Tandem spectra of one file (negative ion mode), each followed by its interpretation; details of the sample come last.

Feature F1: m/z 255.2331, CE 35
[255.2326, 100%] "precursor"; [59.0135, 40%] "C2H3O2-"; [156.9900, 2%]; [53.0588, 2%]; [114.0159, 2%]; [95.9856, 2%]; [247.9923, 2%]; [234.2971, 2%]; [89.9797, 2%]; [136.9522, 2%].
Result: Ion C16H31O2-, likely [M-H]- of C16H32O2; structure open. Elutes at 1264 s.
Possible structures for C16H32O2 [M-H]- (probability): Tetradecyl acetate, CCCCCCCCCCCCCCOC(C)=O 10% | tetradecan-2-yl acetate, CCCCCCCCCCCCC(C)OC(C)=O 4% | other 86%

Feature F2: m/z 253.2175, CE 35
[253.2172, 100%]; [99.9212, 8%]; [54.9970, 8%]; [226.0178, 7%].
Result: Ion formula probably C16H29O2-. Elutes at 1264 s.

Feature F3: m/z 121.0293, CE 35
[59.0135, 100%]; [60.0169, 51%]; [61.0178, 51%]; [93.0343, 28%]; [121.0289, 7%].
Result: Ion C7H5O2-, likely [M-H]- of C7H6O2; structure open. Elutes at 1264 s.

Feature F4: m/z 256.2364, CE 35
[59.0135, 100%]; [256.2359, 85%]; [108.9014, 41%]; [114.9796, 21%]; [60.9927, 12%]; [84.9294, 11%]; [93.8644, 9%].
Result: Composition C16H31O2-; not identified further. What was isolated is the M+1 isotope of that ion. Elutes at 1264 s.

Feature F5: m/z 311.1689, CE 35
[311.1682, 100%] "precursor"; [183.0117, 39%] "C8H7O3S-"; [110.8983, 8%]; [218.1036, 6%]; [128.1285, 6%]; [287.3241, 6%]; [228.1170, 6%].
Result: Ion formula probably C17H27O3S-. Elutes at 1265 s.
Possible structures for C17H28O3S [M-H]- (probability): C11-LAS, CCCCCCC(CCCC)c1ccc(S(=O)(=O)O)cc1 11% | 4-undecan-3-ylbenzenesulfonic acid, CCCCCCCCC(CC)c1ccc(S(=O)(=O)O)cc1 3% | other 86%

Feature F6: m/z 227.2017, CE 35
[59.0135, 100%] "C2H3O2-"; [227.2011, 100%] "precursor"; [166.9835, 18%]; [150.9651, 9%]; [77.0541, 9%].
Result: Ion C14H27O2-, likely [M-H]- of C14H28O2; structure open. Elutes at 1265 s.
Possible structures for C14H28O2 [M-H]- (probability): Dodecyl acetate, CCCCCCCCCCCCOC(C)=O 25% | other 75%

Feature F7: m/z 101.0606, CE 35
[59.0135, 100%] "C2H3O2- (loss of C3H6)"; [101.0603, 29%] "precursor"; [95.9236, 17%]; [60.0163, 16%]; [80.0719, 15%]; [71.0448, 14%]; [74.9785, 13%].
Result: Ion C5H9O2-, likely [M-H]- of C5H10O2; structure open. A better scan would help confirm this. Elutes at 1265 s.

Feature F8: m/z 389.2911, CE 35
[59.0135, 100%] "C2H3O2-"; [108.9014, 6%]; [92.9277, 5%]; [225.0069, 5%]; [296.7418, 4%]; [129.9908, 4%]; [64.9283, 4%]; [164.9700, 4%]; [148.8387, 4%]; [133.9263, 4%].
Result: Ion formula probably C21H41O6-. Elutes at 1265 s.

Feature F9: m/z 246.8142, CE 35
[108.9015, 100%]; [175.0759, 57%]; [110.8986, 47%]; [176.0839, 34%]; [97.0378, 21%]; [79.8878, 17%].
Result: Likely inorganic or metal-containing ion. A better scan would help confirm this. The spectrum may be mixed. Elutes at 1266 s.

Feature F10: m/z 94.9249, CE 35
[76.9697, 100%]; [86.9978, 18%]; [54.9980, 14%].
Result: Likely inorganic or metal-containing ion. A better scan would help confirm this. Elutes at 1266 s.

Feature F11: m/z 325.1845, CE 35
[325.1837, 100%] "precursor"; [183.0116, 44%] "C8H7O3S-"; [165.8542, 9%]; [59.0135, 8%] "C2H3O2-".
Result: Ion C18H29O3S-, likely [M-H]- of C18H30O3S; structure open. Class: Benzene and substituted derivatives. A better scan would help confirm this. Elutes at 1266 s.
Possible structures for C18H30O3S [M-H]- (probability): 4-dodecan-3-ylbenzenesulfonic acid, CCCCCCCCCC(CC)c1ccc(S(=O)(=O)O)cc1 15% | 4-dodecan-2-ylbenzenesulfonic acid, CCCCCCCCCCC(C)c1ccc(S(=O)(=O)O)cc1 10% | Dodecylbenzenesulfonic acid, CCCCCCCCCCCCc1ccc(S(=O)(=O)O)cc1 10% | 4-dodecan-4-ylbenzenesulfonic acid, CCCCCCCCC(CCC)c1ccc(S(=O)(=O)O)cc1 3% | 4-dodecan-5-ylbenzenesulfonic acid, CCCCCCCC(CCCC)c1ccc(S(=O)(=O)O)cc1 3% | other 59%

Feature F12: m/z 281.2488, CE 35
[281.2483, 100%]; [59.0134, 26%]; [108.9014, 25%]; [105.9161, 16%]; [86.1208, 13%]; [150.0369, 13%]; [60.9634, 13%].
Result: Ion formula probably C18H33O2-. A better scan would help confirm this. Elutes at 1266 s.

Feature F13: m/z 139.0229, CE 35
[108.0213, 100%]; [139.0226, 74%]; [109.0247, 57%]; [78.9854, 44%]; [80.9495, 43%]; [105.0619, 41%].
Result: Composition C6H4NO3-; not identified further. What was isolated is the M+1 isotope of that ion. Elutes at 1266 s.

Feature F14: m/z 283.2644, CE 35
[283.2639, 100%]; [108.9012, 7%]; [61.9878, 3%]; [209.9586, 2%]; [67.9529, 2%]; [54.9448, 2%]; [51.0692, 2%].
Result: Ion formula probably C18H35O2-. Elutes at 1267 s.

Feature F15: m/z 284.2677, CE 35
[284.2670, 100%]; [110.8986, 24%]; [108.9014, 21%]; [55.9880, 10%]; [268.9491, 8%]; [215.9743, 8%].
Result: Ion formula probably C18H35O2-. What was isolated is the M+1 isotope of that ion. Elutes at 1267 s.

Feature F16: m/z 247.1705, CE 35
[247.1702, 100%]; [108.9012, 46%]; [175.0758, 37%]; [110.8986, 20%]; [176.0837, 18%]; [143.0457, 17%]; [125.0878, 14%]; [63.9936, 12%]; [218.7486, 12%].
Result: Ion formula probably C16H23O2-. The spectrum may be mixed. Elutes at 1268 s.

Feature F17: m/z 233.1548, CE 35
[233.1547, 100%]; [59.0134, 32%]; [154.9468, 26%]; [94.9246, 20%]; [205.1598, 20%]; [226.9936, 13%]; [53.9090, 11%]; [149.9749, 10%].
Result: Ion formula probably C15H21O2-. A better scan would help confirm this. Elutes at 1268 s.

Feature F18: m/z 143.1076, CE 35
[59.0135, 100%] "C2H3O2- (loss of C6H12)"; [143.1074, 58%] "precursor".
Result: Ion C8H15O2-, likely [M-H]- of C8H16O2; structure open. Elutes at 1268 s.
Possible structures for C8H16O2 [M-H]- (probability): Hexyl acetate, CCCCCCOC(C)=O 25% | other 75%

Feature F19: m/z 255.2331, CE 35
[255.2326, 100%] "precursor"; [59.0135, 52%] "C2H3O2-"; [156.9906, 3%]; [72.0011, 2%].
Result: Ion C16H31O2-, likely [M-H]- of C16H32O2; structure open. Elutes at 1269 s.
Possible structures for C16H32O2 [M-H]- (probability): tetradecan-2-yl acetate, CCCCCCCCCCCCC(C)OC(C)=O 8% | Tetradecyl acetate, CCCCCCCCCCCCCCOC(C)=O 6% | tetradecan-6-yl acetate, CCCCCCCCC(CCCCC)OC(C)=O 6% | tetradecan-7-yl acetate, CCCCCCCC(CCCCCC)OC(C)=O 5% | other 75%

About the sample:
Organism or sample type: Vibrio cholerae
Acquired on: Thermo Fusion Orbitrap
Strain: N16961 background
Method: hilic neg
Material: bacterial cells
Sample: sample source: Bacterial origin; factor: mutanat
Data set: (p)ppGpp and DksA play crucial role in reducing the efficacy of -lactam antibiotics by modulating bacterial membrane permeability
